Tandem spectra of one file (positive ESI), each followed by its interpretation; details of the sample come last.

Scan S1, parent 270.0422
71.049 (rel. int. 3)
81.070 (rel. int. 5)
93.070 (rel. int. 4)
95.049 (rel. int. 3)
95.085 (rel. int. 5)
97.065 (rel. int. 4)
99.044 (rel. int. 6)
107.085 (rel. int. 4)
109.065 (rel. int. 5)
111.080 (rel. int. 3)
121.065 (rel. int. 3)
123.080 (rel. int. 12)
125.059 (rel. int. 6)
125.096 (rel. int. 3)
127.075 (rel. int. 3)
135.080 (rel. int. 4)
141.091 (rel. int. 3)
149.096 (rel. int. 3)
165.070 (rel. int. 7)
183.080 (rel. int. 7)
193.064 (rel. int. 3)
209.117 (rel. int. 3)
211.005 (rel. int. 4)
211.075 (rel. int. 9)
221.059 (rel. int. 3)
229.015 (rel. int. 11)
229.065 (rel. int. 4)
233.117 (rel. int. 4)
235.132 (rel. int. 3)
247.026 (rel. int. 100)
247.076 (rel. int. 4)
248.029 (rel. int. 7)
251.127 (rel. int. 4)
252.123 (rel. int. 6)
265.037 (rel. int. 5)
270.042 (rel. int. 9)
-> Fragments with one fitting formula: 125.059 C7H9O2+, 123.080 C8H11O+, 99.044 C5H7O2+, 95.085 C7H11+. Elutes at 2.9 min.

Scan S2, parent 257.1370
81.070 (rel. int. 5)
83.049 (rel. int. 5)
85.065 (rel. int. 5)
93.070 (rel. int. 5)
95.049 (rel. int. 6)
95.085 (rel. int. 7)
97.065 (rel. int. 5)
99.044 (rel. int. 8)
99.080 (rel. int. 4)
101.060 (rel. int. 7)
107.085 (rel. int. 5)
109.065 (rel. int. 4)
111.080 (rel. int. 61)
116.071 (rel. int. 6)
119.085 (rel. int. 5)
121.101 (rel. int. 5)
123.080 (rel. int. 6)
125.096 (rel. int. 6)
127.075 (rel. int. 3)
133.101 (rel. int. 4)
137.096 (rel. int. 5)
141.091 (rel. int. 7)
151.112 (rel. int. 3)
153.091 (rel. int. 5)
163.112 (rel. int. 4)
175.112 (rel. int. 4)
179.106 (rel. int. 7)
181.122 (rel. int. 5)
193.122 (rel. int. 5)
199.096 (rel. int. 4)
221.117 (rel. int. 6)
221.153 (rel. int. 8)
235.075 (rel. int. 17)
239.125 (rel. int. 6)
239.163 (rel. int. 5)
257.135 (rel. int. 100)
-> Precursor loses 2 H2O to 221.117, C6H10O4 to 111.080, C6H10O5 to 95.085. Fragments with one fitting formula: 163.112 C11H15O+, 153.091 C9H13O2+, 151.112 C10H15O+, 141.091 C8H13O2+, 137.096 C9H13O+, 133.101 C10H13+, 127.075 C7H11O2+, 125.096 C8H13O+, 123.080 C8H11O+, 121.101 C9H13+, 119.085 C9H11+, 111.080 C7H11O+, 109.065 C7H9O+, 107.085 C8H11+, 101.060 C5H9O2+, 99.080 C6H11O+, 99.044 C5H7O2+, 97.065 C6H9O+, 95.085 C7H11+, 95.049 C6H7O+, 93.070 C7H9+, 85.065 C5H9O+, 83.049 C5H7O+, 81.070 C6H9+. Elutes at 2.9 min.

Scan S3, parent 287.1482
57.034 (rel. int. 4) (C3H5O+)
67.054 (rel. int. 4) (C5H7+)
69.033 (rel. int. 6) (C4H5O+)
84.044 (rel. int. 8)
93.070 (rel. int. 4) (C7H9+ (C7H14O6 lost))
95.049 (rel. int. 4) (C6H7O+ (C8H16O5 lost))
95.085 (rel. int. 6) (C7H11+ (C7H12O6 lost))
99.044 (rel. int. 7) (C5H7O2+ (C9H16O4 lost))
101.060 (rel. int. 4) (C5H9O2+ (C9H14O4 lost))
107.049 (rel. int. 26) (C7H7O+ (C7H16O5 lost))
107.085 (rel. int. 5) (C8H11+ (C6H12O6 lost))
109.065 (rel. int. 4)
109.101 (rel. int. 5) (C8H13+ (C6H10O6 lost))
111.080 (rel. int. 5) (C7H11O+ (C7H12O5 lost))
113.060 (rel. int. 79) (C6H9O2+ (C8H14O4 lost))
119.085 (rel. int. 4) (C9H11+ (C5H12O6 lost))
121.101 (rel. int. 4) (C9H13+ (C5H10O6 lost))
123.080 (rel. int. 5) (C8H11O+ (C6H12O5 lost))
125.060 (rel. int. 5) (C7H9O2+ (C7H14O4 lost))
135.080 (rel. int. 17) (C9H11O+ (C5H12O5 lost))
141.091 (rel. int. 4) (C8H13O2+ (C6H10O4 lost))
149.096 (rel. int. 6) (C10H13O+ (C4H10O5 lost))
154.122 (rel. int. 6)
163.075 (rel. int. 54)
167.070 (rel. int. 100) (C9H11O3+ (C5H12O3 lost))
168.074 (rel. int. 5)
172.133 (rel. int. 6)
193.086 (rel. int. 5) (C11H13O3+ (C3H10O3 lost))
195.101 (rel. int. 49) (C11H15O3+ (C3H8O3 lost))
199.133 (rel. int. 33) (C11H19O3+ (C3H4O3 lost))
207.138 (rel. int. 6) (C13H19O2+ (CH4O4 lost))
209.117 (rel. int. 4) (C12H17O3+ (C2H6O3 lost))
211.096 (rel. int. 10) (C11H15O4+ (C3H8O2 lost))
213.112 (rel. int. 50) (C11H17O4+ (C3H6O2 lost))
219.080 (rel. int. 4)
287.146 (rel. int. 14) (precursor)
-> Ion formula probably C14H23O6+. Confidence 0.64. Elutes at 2.9 min.
Candidates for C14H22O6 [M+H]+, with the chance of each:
- C=C(C)C(=O)OCCOCCOCCOC(=O)C(=C)C 11%
- none of these 89%

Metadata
Mass spectrometer: Q Exactive
Method: C18 positive ESI Q Exactive Plus
Run type: pooled QC
Project: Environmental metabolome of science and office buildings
